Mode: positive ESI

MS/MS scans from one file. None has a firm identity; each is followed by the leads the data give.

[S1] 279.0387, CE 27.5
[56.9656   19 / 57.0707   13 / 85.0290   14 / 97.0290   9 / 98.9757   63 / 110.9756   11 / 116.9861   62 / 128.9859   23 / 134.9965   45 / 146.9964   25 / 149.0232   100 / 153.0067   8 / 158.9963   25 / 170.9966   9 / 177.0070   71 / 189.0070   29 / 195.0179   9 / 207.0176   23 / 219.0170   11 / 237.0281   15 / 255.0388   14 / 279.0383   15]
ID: Probably not a sample metabolite as such: calcium adduct ion, CaC8H15O8+.

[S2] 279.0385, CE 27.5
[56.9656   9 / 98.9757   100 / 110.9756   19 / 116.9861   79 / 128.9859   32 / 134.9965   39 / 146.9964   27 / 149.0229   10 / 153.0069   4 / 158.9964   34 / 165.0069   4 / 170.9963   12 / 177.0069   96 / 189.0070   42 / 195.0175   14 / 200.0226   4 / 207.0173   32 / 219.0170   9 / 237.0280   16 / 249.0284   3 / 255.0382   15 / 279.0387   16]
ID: Probably not a sample metabolite as such: calcium adduct ion, CaC8H15O8+.

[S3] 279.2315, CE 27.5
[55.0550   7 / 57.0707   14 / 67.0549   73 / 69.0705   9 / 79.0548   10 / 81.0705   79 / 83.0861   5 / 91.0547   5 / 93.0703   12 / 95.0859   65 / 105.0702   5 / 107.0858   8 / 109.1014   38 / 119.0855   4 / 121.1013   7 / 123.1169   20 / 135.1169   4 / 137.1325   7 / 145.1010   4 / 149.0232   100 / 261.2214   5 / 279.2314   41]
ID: The ion is C18H31O2+.
Annotated peaks: 55.0550 = C4H7+ | 57.0707 = C4H9+ | 67.0549 = C5H7+ | 69.0705 = C5H9+ | 79.0548 = C6H7+ | 81.0705 = C6H9+ | 83.0861 = C6H11+ | 91.0547 = C7H7+ | 93.0703 = C7H9+ | 95.0859 = C7H11+ | 105.0702 = C8H9+ | 107.0858 = C8H11+ | 109.1014 = C8H13+ | 119.0855 = C9H11+ | 121.1013 = C9H13+ | 123.1169 = C9H15+ | 135.1169 = C10H15+ | 137.1325 = C10H17+ | 145.1010 = C11H13+ | 261.2214 = C18H29O+ | 279.2314 = C18H31O2+ precursor

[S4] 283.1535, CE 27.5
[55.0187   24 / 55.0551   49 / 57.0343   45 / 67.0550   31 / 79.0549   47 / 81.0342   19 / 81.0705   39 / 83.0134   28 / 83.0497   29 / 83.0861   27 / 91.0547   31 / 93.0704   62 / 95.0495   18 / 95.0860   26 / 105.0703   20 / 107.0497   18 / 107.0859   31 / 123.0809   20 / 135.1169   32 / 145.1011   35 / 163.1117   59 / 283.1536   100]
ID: Ion C15H23O5+, likely [M+H]+ of C15H22O5; structure open.
Annotated peaks: 55.0187 = C3H3O+ | 55.0551 = C4H7+ | 57.0343 = C3H5O+ | 67.0550 = C5H7+ | 79.0549 = C6H7+ | 81.0342 = C5H5O+ | 81.0705 = C6H9+ | 83.0134 = C4H3O2+ | 83.0497 = C5H7O+ | 83.0861 = C6H11+ | 91.0547 = C7H7+ | 93.0704 = C7H9+ | 95.0495 = C6H7O+ | 95.0860 = C7H11+ | 105.0703 = C8H9+ | 107.0497 = C7H7O+ | 107.0859 = C8H11+ | 123.0809 = C8H11O+ | 135.1169 = C10H15+ | 145.1011 = C11H13+ | 163.1117 = C11H15O+ | 283.1536 = C15H23O5+ precursor

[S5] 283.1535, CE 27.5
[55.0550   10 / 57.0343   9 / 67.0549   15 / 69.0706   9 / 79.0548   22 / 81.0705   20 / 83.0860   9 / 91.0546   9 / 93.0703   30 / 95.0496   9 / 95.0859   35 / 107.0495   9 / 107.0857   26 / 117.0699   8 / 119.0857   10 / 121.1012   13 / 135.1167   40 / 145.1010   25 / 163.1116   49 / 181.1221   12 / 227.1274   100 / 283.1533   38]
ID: Ion C15H23O5+, likely [M+H]+ of C15H22O5; structure open.
Annotated peaks: 55.0550 = C4H7+ | 57.0343 = C3H5O+ | 67.0549 = C5H7+ | 69.0706 = C5H9+ | 79.0548 = C6H7+ | 81.0705 = C6H9+ | 83.0860 = C6H11+ | 91.0546 = C7H7+ | 93.0703 = C7H9+ | 95.0496 = C6H7O+ | 95.0859 = C7H11+ | 107.0495 = C7H7O+ | 107.0857 = C8H11+ | 117.0699 = C9H9+ | 119.0857 = C9H11+ | 121.1012 = C9H13+ | 135.1167 = C10H15+ | 145.1010 = C11H13+ | 163.1116 = C11H15O+ | 181.1221 = C11H17O2+ | 227.1274 = C12H19O4+ | 283.1533 = C15H23O5+ precursor

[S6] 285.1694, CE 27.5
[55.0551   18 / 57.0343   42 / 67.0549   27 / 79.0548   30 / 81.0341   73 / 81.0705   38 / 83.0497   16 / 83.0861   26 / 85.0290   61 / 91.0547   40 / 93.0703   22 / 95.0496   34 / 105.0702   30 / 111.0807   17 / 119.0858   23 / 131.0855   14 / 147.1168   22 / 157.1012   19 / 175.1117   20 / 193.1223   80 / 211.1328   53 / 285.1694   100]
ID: Ion C15H25O5+, likely [M+H]+ of C15H24O5; structure open.
Annotated peaks: 55.0551 = C4H7+ | 57.0343 = C3H5O+ | 67.0549 = C5H7+ | 79.0548 = C6H7+ | 81.0341 = C5H5O+ | 81.0705 = C6H9+ | 83.0497 = C5H7O+ | 83.0861 = C6H11+ | 85.0290 = C4H5O2+ | 91.0547 = C7H7+ | 93.0703 = C7H9+ | 95.0496 = C6H7O+ | 105.0702 = C8H9+ | 111.0807 = C7H11O+ | 119.0858 = C9H11+ | 131.0855 = C10H11+ | 147.1168 = C11H15+ | 157.1012 = C12H13+ | 175.1117 = C12H15O+ | 193.1223 = C12H17O2+ | 211.1328 = C12H19O3+ | 285.1694 = C15H25O5+ precursor
Structure candidates for C15H24O5 [M+H]+, most likely first: O=C(CCCCCCCc1ccco1)OCC(O)CO (in silico): 0.11 | CCC=CCC1C(=O)CCC1CC(=O)OCC(O)CO: 0.10 | other: 0.79

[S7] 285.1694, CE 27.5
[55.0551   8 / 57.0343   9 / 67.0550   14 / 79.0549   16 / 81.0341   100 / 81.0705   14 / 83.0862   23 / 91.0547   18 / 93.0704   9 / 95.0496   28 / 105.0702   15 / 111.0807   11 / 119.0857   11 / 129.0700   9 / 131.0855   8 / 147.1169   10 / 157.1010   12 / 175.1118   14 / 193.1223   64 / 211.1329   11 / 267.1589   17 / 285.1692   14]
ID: Ion C15H25O5+, likely [M+H]+ of C15H24O5; structure open.
Annotated peaks: 55.0551 = C4H7+ | 57.0343 = C3H5O+ | 67.0550 = C5H7+ | 79.0549 = C6H7+ | 81.0341 = C5H5O+ | 81.0705 = C6H9+ | 83.0862 = C6H11+ | 91.0547 = C7H7+ | 93.0704 = C7H9+ | 95.0496 = C6H7O+ | 105.0702 = C8H9+ | 111.0807 = C7H11O+ | 119.0857 = C9H11+ | 129.0700 = C10H9+ | 131.0855 = C10H11+ | 147.1169 = C11H15+ | 157.1010 = C12H13+ | 175.1118 = C12H15O+ | 193.1223 = C12H17O2+ | 211.1329 = C12H19O3+ | 267.1589 = C15H23O4+ | 285.1692 = C15H25O5+ precursor
Structure candidates for C15H24O5 [M+H]+, most likely first: O=C(CCCCCCCc1ccco1)OCC(O)CO (in silico): 0.11 | CCC=CCC1C(=O)CCC1CC(=O)OCC(O)CO: 0.10 | other: 0.79

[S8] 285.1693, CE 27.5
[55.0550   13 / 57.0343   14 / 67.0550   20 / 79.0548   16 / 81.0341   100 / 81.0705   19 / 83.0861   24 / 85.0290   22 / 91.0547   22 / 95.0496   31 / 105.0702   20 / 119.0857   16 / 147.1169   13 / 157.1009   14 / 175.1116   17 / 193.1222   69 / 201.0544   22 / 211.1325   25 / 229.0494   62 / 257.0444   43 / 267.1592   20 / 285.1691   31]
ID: Ion C15H25O5+, likely [M+H]+ of C15H24O5; structure open.
Annotated peaks: 55.0550 = C4H7+ | 57.0343 = C3H5O+ | 67.0550 = C5H7+ | 79.0548 = C6H7+ | 81.0341 = C5H5O+ | 81.0705 = C6H9+ | 83.0861 = C6H11+ | 85.0290 = C4H5O2+ | 91.0547 = C7H7+ | 95.0496 = C6H7O+ | 105.0702 = C8H9+ | 119.0857 = C9H11+ | 147.1169 = C11H15+ | 157.1009 = C12H13+ | 175.1116 = C12H15O+ | 193.1222 = C12H17O2+ | 211.1325 = C12H19O3+ | 267.1592 = C15H23O4+ | 285.1691 = C15H25O5+ precursor
Structure candidates for C15H24O5 [M+H]+, most likely first: O=C(CCCCCCCc1ccco1)OCC(O)CO (in silico): 0.11 | CCC=CCC1C(=O)CCC1CC(=O)OCC(O)CO: 0.10 | other: 0.79

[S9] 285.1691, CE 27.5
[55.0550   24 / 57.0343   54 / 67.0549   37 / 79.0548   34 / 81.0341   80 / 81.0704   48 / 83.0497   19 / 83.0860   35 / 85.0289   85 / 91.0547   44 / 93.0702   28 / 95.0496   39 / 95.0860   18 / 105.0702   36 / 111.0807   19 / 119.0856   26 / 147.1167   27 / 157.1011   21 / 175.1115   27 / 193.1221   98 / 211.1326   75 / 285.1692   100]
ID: Ion C15H25O5+, likely [M+H]+ of C15H24O5; structure open.
Annotated peaks: 55.0550 = C4H7+ | 57.0343 = C3H5O+ | 67.0549 = C5H7+ | 79.0548 = C6H7+ | 81.0341 = C5H5O+ | 81.0704 = C6H9+ | 83.0497 = C5H7O+ | 83.0860 = C6H11+ | 85.0289 = C4H5O2+ | 91.0547 = C7H7+ | 93.0702 = C7H9+ | 95.0496 = C6H7O+ | 95.0860 = C7H11+ | 105.0702 = C8H9+ | 111.0807 = C7H11O+ | 119.0856 = C9H11+ | 147.1167 = C11H15+ | 157.1011 = C12H13+ | 175.1115 = C12H15O+ | 193.1221 = C12H17O2+ | 211.1326 = C12H19O3+ | 285.1692 = C15H25O5+ precursor
Structure candidates for C15H24O5 [M+H]+, most likely first: O=C(CCCCCCCc1ccco1)OCC(O)CO (in silico): 0.11 | CCC=CCC1C(=O)CCC1CC(=O)OCC(O)CO: 0.10 | other: 0.79

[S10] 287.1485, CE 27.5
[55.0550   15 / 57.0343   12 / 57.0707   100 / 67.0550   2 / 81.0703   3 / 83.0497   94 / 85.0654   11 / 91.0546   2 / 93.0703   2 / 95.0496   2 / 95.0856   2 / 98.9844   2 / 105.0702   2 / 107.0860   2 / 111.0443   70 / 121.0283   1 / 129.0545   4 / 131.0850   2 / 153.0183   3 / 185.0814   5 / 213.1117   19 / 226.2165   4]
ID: Ion C14H23O6+, likely [M+H]+ of C14H22O6; structure open.
Annotated peaks: 55.0550 = C4H7+ | 57.0343 = C3H5O+ | 57.0707 = C4H9+ | 83.0497 = C5H7O+ | 85.0654 = C5H9O+ | 111.0443 = C6H7O2+ | 185.0814 = C9H13O4+ | 213.1117 = C11H17O4+
Structure candidates for C14H22O6 [M+H]+, most likely first: CCC(=O)OC1COC2C(OC(=O)CC(C)C)COC12: 0.17 | CCCCC(=O)OC1COC2C(OC(=O)CC)COC12: 0.08 | other: 0.75

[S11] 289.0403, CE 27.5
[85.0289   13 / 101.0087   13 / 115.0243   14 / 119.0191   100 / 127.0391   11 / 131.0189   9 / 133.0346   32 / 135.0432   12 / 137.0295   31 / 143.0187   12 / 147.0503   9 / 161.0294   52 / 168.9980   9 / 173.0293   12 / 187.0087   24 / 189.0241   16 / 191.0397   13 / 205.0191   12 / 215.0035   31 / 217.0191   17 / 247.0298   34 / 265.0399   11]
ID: Losses from the precursor: C2H2O to 247.0298. Low-mass fragments fit 85.0289 C4H5O2+. Formula: undetermined. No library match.

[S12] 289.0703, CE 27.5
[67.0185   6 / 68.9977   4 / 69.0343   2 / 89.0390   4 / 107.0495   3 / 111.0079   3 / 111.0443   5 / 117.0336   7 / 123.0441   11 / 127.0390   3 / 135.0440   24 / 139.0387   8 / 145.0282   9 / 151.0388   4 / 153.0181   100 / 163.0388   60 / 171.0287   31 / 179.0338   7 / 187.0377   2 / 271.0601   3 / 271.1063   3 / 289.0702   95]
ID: Likely Eriodictyol, O=C1CC(c2ccc(O)c(O)c2)Oc2cc(O)cc(O)c21 or a close isomer (C15H12O6, [M+H]+). Likely class: Linear 1,3-diarylpropanoids.
Annotated peaks: 67.0185 = C4H3O+ | 68.9977 = C3HO2+ | 111.0443 = C6H7O2+ | 117.0336 = C8H5O+ | 123.0441 = C7H7O2+ | 135.0440 = C8H7O2+ | 139.0387 = C7H7O3+ | 145.0282 = C9H5O2+ | 153.0181 = C7H5O4+ | 163.0388 = C9H7O3+ | 171.0287 = C7H7O5+ | 179.0338 = C9H7O4+ | 289.0702 = C15H13O6+ precursor
Structure candidates for C15H12O6 [M+H]+, most likely first: Eriodictyol, O=C1CC(c2ccc(O)c(O)c2)Oc2cc(O)cc(O)c21: 0.46 | 2',3,4,4',6'-pentahydroxychalcone, O=C(C=Cc1ccc(O)c(O)c1)c1c(O)cc(O)cc1O: 0.22 | other: 0.32

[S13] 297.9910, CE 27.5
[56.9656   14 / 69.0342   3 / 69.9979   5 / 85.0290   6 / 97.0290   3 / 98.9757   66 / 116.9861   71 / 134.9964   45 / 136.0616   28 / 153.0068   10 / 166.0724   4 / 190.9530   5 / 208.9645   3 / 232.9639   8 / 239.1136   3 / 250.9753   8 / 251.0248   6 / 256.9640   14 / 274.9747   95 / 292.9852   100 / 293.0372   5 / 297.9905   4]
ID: Likely inorganic or metal-containing ion.

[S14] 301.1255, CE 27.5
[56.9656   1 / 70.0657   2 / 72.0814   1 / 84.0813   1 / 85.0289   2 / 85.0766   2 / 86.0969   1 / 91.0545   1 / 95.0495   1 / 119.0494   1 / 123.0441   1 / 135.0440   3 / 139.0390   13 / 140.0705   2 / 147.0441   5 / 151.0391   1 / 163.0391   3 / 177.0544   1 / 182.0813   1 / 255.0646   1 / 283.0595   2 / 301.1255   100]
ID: Low-mass fragments fit 140.0705 C7H10NO2+, 123.0441 C7H7O2+, 95.0495 C6H7O+, 91.0545 C7H7+, 86.0969 C5H12N+, 85.0766 C4H9N2+, 85.0289 C4H5O2+, 84.0813 C5H10N+, 70.0657 C4H8N+. Formula: undetermined. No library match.

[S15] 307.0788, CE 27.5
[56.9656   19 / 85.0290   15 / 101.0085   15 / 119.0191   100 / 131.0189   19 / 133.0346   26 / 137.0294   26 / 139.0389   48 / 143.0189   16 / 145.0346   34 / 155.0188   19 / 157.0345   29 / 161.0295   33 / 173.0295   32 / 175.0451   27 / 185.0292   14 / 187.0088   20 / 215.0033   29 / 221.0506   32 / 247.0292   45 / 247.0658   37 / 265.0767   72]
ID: Low-mass fragments fit 139.0389 C7H7O3+, 85.0290 C4H5O2+. Formula: undetermined. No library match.

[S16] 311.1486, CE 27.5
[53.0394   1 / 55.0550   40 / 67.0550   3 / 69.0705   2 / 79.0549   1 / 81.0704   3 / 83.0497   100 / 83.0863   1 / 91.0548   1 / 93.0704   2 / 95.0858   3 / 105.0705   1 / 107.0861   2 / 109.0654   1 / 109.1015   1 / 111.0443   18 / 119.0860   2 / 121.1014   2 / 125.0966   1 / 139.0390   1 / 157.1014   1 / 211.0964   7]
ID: Tentative composition C16H23O6+.
Annotated peaks: 55.0550 = C4H7+ | 83.0497 = C5H7O+ | 111.0443 = C6H7O2+ | 211.0964 = C11H15O4+
Structure candidates for C16H22O6 [M+H]+, most likely first: bis(2-methylbut-2-enoyl) hexanedioate, CC=C(C)C(=O)OC(=O)CCCCC(=O)OC(=O)C(C)=CC: 0.21 | CC=C(C)C(=O)OC1COC2C(OC(=O)C(C)=CC)COC12: 0.07 | bis(2-methylidenebutanoyloxy)methyl 2-methylidenebutanoate, C=C(CC)C(=O)OC(OC(=O)C(=C)CC)OC(=O)C(=C)CC: 0.05 | other: 0.67

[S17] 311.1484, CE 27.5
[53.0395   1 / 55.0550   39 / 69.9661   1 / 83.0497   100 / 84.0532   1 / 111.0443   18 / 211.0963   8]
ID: Tentative composition C16H23O6+.
Annotated peaks: 55.0550 = C4H7+ | 83.0497 = C5H7O+ | 111.0443 = C6H7O2+ | 211.0963 = C11H15O4+
Structure candidates for C16H22O6 [M+H]+, most likely first: bis(2-methylbut-2-enoyl) hexanedioate, CC=C(C)C(=O)OC(=O)CCCCC(=O)OC(=O)C(C)=CC: 0.21 | CC=C(C)C(=O)OC1COC2C(OC(=O)C(C)=CC)COC12: 0.07 | bis(2-methylidenebutanoyloxy)methyl 2-methylidenebutanoate, C=C(CC)C(=O)OC(OC(=O)C(=C)CC)OC(=O)C(=C)CC: 0.05 | other: 0.67

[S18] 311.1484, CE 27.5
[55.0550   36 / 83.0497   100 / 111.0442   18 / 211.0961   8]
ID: Tentative composition C16H23O6+.
Annotated peaks: 55.0550 = C4H7+ | 83.0497 = C5H7O+ | 111.0442 = C6H7O2+ | 211.0961 = C11H15O4+
Structure candidates for C16H22O6 [M+H]+, most likely first: bis(2-methylbut-2-enoyl) hexanedioate, CC=C(C)C(=O)OC(=O)CCCCC(=O)OC(=O)C(C)=CC: 0.21 | CC=C(C)C(=O)OC1COC2C(OC(=O)C(C)=CC)COC12: 0.07 | bis(2-methylidenebutanoyloxy)methyl 2-methylidenebutanoate, C=C(CC)C(=O)OC(OC(=O)C(=C)CC)OC(=O)C(=C)CC: 0.05 | other: 0.67

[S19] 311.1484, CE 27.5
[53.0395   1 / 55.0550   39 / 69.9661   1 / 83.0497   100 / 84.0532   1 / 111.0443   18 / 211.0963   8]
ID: Tentative composition C16H23O6+.
Annotated peaks: 55.0550 = C4H7+ | 83.0497 = C5H7O+ | 111.0443 = C6H7O2+ | 211.0963 = C11H15O4+
Structure candidates for C16H22O6 [M+H]+, most likely first: bis(2-methylbut-2-enoyl) hexanedioate, CC=C(C)C(=O)OC(=O)CCCCC(=O)OC(=O)C(C)=CC: 0.21 | CC=C(C)C(=O)OC1COC2C(OC(=O)C(C)=CC)COC12: 0.07 | bis(2-methylidenebutanoyloxy)methyl 2-methylidenebutanoate, C=C(CC)C(=O)OC(OC(=O)C(=C)CC)OC(=O)C(=C)CC: 0.05 | other: 0.67

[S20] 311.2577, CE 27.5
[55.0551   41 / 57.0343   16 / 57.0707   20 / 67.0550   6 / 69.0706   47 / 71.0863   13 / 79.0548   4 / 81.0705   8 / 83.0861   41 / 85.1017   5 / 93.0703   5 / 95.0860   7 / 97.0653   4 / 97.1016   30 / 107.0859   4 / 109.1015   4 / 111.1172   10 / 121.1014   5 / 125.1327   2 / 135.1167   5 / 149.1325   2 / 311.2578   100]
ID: A weak lead: MG 16:1, C19H36O4, [M+H-H2O]+.
Annotated peaks: 55.0551 = C4H7+ | 57.0343 = C3H5O+ | 57.0707 = C4H9+ | 67.0550 = C5H7+ | 69.0706 = C5H9+ | 71.0863 = C5H11+ | 79.0548 = C6H7+ | 81.0705 = C6H9+ | 83.0861 = C6H11+ | 85.1017 = C6H13+ | 93.0703 = C7H9+ | 95.0860 = C7H11+ | 97.0653 = C6H9O+ | 97.1016 = C7H13+ | 107.0859 = C8H11+ | 109.1015 = C8H13+ | 111.1172 = C8H15+ | 121.1014 = C9H13+ | 125.1327 = C9H17+ | 135.1167 = C10H15+ | 149.1325 = C11H17+ | 311.2578 = C19H35O3+ precursor

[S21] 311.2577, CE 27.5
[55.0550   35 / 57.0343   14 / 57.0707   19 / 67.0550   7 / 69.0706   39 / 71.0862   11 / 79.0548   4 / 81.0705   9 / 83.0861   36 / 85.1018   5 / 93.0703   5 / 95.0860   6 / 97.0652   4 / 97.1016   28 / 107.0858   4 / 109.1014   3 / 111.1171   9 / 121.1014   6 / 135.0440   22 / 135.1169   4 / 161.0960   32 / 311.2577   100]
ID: A weak lead: MG 16:1, C19H36O4, [M+H-H2O]+.
Annotated peaks: 55.0550 = C4H7+ | 57.0343 = C3H5O+ | 57.0707 = C4H9+ | 67.0550 = C5H7+ | 69.0706 = C5H9+ | 71.0862 = C5H11+ | 79.0548 = C6H7+ | 81.0705 = C6H9+ | 83.0861 = C6H11+ | 85.1018 = C6H13+ | 93.0703 = C7H9+ | 95.0860 = C7H11+ | 97.0652 = C6H9O+ | 97.1016 = C7H13+ | 107.0858 = C8H11+ | 109.1014 = C8H13+ | 111.1171 = C8H15+ | 121.1014 = C9H13+ | 135.1169 = C10H15+ | 161.0960 = C11H13O+ | 311.2577 = C19H35O3+ precursor

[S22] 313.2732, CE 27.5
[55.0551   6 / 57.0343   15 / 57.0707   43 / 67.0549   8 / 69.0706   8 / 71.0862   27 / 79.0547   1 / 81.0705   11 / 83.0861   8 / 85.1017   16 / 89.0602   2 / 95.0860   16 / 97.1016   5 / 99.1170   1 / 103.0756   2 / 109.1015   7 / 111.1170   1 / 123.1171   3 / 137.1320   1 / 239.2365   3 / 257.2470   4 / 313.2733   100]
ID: Likely the lipid MG 16:0 (C19H38O4, [M+H-H2O]+).
Annotated peaks: 55.0551 = C4H7+ | 57.0343 = C3H5O+ | 57.0707 = C4H9+ | 67.0549 = C5H7+ | 69.0706 = C5H9+ | 71.0862 = C5H11+ | 81.0705 = C6H9+ | 83.0861 = C6H11+ | 85.1017 = C6H13+ | 95.0860 = C7H11+ | 97.1016 = C7H13+ | 103.0756 = C5H11O2+ | 109.1015 = C8H13+ | 123.1171 = C9H15+ | 239.2365 = C16H31O+ | 257.2470 = C16H33O2+ | 313.2733 = C19H37O3+ precursor
